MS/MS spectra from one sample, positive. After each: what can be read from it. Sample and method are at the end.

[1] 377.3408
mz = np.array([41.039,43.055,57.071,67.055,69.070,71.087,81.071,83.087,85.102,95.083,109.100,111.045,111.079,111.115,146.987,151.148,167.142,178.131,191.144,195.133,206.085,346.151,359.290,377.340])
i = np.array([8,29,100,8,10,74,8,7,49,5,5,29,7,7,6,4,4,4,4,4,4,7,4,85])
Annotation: Small ions: 85.102 C6H13+, 57.071 C4H9+, 43.055 C3H7+.

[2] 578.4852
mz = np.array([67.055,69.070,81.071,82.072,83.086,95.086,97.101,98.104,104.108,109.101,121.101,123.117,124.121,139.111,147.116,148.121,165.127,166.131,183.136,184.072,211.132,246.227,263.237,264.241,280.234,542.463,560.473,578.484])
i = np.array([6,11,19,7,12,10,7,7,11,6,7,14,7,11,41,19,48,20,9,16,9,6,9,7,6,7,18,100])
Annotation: Precursor loses 2 H2O to 542.463. Small ions: 147.116 C11H15+, 123.117 C9H15+, 83.086 C6H11+.

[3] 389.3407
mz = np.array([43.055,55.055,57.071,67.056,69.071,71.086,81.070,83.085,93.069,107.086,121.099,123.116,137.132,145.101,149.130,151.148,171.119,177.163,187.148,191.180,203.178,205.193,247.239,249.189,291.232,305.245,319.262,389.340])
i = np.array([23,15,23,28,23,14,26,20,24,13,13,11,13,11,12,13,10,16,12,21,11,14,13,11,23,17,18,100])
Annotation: Ion formula probably C26H45O2+. A better scan would help confirm this.

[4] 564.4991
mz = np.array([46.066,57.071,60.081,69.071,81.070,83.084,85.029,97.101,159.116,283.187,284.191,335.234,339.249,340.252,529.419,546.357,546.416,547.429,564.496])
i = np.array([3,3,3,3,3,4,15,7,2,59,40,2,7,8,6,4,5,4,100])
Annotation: Small ions: 97.101 C7H13+, 85.029 C4H5O2+, 60.081 C3H10N+. Possible markers: 85.029 (the acylcarnitine marker).

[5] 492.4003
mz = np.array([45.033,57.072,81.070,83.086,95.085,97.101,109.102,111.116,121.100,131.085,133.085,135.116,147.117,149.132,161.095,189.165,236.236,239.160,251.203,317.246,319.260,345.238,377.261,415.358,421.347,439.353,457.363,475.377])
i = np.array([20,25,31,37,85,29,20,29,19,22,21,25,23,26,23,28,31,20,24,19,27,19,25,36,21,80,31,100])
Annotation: Precursor loses H2O + NH3 to 457.363. Small ions: 95.085 C7H11+, 83.086 C6H11+, 81.070 C6H9+.

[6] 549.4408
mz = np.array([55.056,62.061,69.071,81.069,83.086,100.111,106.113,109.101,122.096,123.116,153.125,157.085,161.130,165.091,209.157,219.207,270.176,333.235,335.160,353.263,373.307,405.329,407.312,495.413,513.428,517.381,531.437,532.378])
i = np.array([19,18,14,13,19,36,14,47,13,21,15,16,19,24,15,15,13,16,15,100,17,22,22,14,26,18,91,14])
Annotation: Small ions: 123.116 C9H15+, 109.101 C8H13+, 83.086 C6H11+.

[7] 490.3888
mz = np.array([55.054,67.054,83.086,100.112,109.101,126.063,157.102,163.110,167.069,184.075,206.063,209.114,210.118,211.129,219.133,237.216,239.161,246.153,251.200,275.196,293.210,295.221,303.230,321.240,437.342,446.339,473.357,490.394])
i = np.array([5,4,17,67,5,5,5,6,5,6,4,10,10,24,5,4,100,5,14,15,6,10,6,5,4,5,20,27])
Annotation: Ion formula probably C30H52NO4+.

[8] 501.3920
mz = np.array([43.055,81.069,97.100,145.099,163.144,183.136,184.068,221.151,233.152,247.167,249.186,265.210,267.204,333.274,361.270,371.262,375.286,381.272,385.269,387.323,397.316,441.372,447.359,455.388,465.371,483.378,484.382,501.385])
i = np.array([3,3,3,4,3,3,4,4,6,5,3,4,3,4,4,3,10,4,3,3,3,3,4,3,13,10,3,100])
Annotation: Precursor loses 2 H2O to 465.371, CH2O2 to 455.388, C2H4O2 to 441.372. Small ions: 97.100 C7H13+, 81.069 C6H9+.

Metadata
Source: Homo sapiens
Instrument: 6545 Q-TOF LC/MS
Title: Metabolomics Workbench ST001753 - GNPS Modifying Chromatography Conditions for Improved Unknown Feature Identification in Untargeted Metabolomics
